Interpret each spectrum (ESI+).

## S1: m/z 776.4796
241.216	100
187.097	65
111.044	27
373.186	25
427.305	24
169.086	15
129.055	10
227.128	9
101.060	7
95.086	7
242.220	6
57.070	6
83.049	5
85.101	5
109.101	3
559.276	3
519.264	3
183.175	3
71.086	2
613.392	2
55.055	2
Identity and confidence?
By mass alone: 101.060 C5H9O2+, 95.086 C7H11+, 57.070 C4H9+. Retention 334 s.

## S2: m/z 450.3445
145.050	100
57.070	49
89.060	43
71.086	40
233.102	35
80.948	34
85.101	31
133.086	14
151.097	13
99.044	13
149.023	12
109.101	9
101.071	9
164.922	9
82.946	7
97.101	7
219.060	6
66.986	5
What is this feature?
By mass alone: 133.086 C6H13O3+, 109.101 C8H13+, 101.071 C4H9N2O+, 99.044 C5H7O2+, 97.101 C7H13+, 89.060 C4H9O2+, 85.101 C6H13+, 71.086 C5H11+, 57.070 C4H9+. Possible markers: 89.060 (polyethylene glycol unit). Retention 316 s.

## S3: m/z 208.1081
168.077	100	C7H10N3O2+ (C3H4 lost)
150.066	100	C7H8N3O+ (C3H6O lost)
151.070	11
80.948	5
82.945	4
169.080	2
What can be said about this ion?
Ion formula probably C10H14N3O2+. This ion alone may not settle the call. Estimated probability 0.55. Retention 309 s.

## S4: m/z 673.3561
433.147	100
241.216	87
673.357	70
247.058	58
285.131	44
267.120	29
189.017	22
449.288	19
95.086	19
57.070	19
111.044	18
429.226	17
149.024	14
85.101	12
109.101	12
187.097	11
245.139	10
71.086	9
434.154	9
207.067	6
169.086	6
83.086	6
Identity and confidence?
By mass alone: 109.101 C8H13+, 95.086 C7H11+, 85.101 C6H13+, 83.086 C6H11+, 71.086 C5H11+, 57.070 C4H9+. Candidate ion formulas, none certain: C35H54NaO11+ (score 0.18, explains 100%). Retention 335 s.

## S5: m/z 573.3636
241.216	100	C15H29O2+
187.097	52	C9H15O4+
111.044	17	C6H7O2+
427.305	11	C24H43O6+ (C6H10O4 lost)
95.086	9	C7H11+
242.220	9
57.070	9	C4H9+
129.055	8	C6H9O3+
373.187	8	C18H29O8+
109.101	7	C8H13+
101.060	7	C5H9O2+
71.086	7	C5H11+
169.086	5	C9H13O3+
183.174	3
119.086	2
80.948	2
85.101	2
55.055	2
83.086	2
Which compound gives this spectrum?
Ion formula probably C30H53O10+. Estimated probability 0.81. Retention 324 s.

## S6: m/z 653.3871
653.388	100	C33H58NaO11+ (precursor)
413.179	88	C18H30NaO9+
241.216	57	C15H29O2+
227.089	43	C9H16NaO5+
267.120	26	C12H20NaO5+
409.257	25
169.047	17	C6H10NaO4+
111.044	14	C6H7O2+
449.287	13	C24H42NaO6+
57.070	12	C4H9+
95.086	10	C7H11+
187.097	10	C9H15O4+
71.086	9	C5H11+
109.101	9	C8H13+
245.139	9	C12H21O5+
414.183	9
453.212	8	C21H34NaO9+
209.079	8	C9H14NaO4+
85.101	6	C6H13+
129.054	6	C6H9O3+
242.220	6
97.101	4	C7H13+
Best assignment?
C33H58NaO11+; most likely C33H58O11 as [M+Na]+. No structure assigned. Likely class: Carboxylic acids and derivatives. Estimated probability 0.88. Retention 332 s.

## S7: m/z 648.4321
241.216	100	C15H29O2+
245.139	23	C12H21O5+
187.096	21	C9H15O4+
111.044	18	C6H7O2+
427.306	16	C24H43O6+
129.055	9	C6H9O3+
373.186	8	C18H29O8+
169.086	8	C9H13O3+
242.220	8
95.086	6	C7H11+
431.225	5
109.101	5	C8H13+
227.128	5	C12H19O4+
57.070	5	C4H9+
71.086	4
101.060	4
83.049	3
183.175	3
85.101	3
613.397	3
83.086	2
What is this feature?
C33H62NO11+; most likely C33H58O11 as [M+NH4]+. No structure assigned. This ion alone may not settle the call. Estimated probability 0.84. Retention 332 s.

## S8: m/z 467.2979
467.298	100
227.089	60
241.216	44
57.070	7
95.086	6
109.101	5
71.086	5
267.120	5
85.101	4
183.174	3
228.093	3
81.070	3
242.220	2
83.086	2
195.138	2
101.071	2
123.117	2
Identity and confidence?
By mass alone: 109.101 C8H13+, 95.086 C7H11+, 85.101 C6H13+, 71.086 C5H11+, 57.070 C4H9+. Retention 318 s.

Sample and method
Source given for the study: environmental samples
MS platform: Q Exactive
Study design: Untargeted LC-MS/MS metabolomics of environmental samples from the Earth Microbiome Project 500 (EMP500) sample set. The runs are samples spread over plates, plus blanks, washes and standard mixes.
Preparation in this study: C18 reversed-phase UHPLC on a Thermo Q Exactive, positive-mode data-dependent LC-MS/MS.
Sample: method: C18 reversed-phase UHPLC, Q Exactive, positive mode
Project: EMP 500 Metabolomics
Accession: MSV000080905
